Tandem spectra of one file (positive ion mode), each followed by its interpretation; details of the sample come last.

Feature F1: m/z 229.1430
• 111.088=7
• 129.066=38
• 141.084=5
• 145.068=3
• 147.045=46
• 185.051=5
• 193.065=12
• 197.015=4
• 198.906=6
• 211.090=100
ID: Tentative composition C12H21O4+. A better scan would help confirm this. Some main peaks are unassigned, so the spectrum may be mixed. Observed at 8.7 min.

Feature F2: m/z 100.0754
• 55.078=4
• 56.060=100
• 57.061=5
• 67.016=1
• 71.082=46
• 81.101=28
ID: Tentative composition C5H10NO+. A better scan would help confirm this. Some main peaks are unassigned, so the spectrum may be mixed. Observed at 8.6 min.

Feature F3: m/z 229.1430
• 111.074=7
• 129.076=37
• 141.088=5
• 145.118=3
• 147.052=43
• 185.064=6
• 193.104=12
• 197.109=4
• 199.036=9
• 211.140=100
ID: Tentative composition C12H21O4+. Some main peaks are unassigned, so the spectrum may be mixed. Observed at 8.6 min.

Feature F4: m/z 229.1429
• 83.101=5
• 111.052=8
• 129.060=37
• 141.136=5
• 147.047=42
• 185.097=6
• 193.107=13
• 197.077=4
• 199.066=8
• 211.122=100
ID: Tentative composition C12H21O4+. A better scan would help confirm this. Some main peaks are unassigned, so the spectrum may be mixed. Observed at 8.6 min.

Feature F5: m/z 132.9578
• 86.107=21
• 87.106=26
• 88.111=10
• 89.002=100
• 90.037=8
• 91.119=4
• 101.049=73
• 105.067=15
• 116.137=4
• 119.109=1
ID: Reads as inorganic or metal-containing ion. A better scan would help confirm this. Estimated probability 0.62. Observed at 8.6 min.

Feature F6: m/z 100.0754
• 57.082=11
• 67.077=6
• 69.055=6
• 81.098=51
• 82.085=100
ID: Tentative composition C5H10NO+. A better scan would help confirm this. Some main peaks are unassigned, so the spectrum may be mixed. Observed at 8.6 min.

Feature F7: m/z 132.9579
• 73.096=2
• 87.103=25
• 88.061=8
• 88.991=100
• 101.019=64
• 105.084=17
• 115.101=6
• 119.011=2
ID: Reads as inorganic or metal-containing ion. A better scan would help confirm this. Estimated probability 0.63. Observed at 8.6 min.

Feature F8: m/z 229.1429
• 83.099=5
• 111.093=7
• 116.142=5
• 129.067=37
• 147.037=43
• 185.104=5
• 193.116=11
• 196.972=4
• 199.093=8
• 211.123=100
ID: Tentative composition C12H21O4+. A better scan would help confirm this. Some main peaks are unassigned, so the spectrum may be mixed. Observed at 8.6 min.

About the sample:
MS platform: LTQ Orbitrap Velos (Thermo Scientific)
Study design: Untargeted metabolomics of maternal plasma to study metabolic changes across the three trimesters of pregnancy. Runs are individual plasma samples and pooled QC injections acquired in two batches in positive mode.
Run type: pooled QC
Project: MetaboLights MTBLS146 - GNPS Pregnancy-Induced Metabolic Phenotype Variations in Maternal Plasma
Tags: Homo sapiens
Accession: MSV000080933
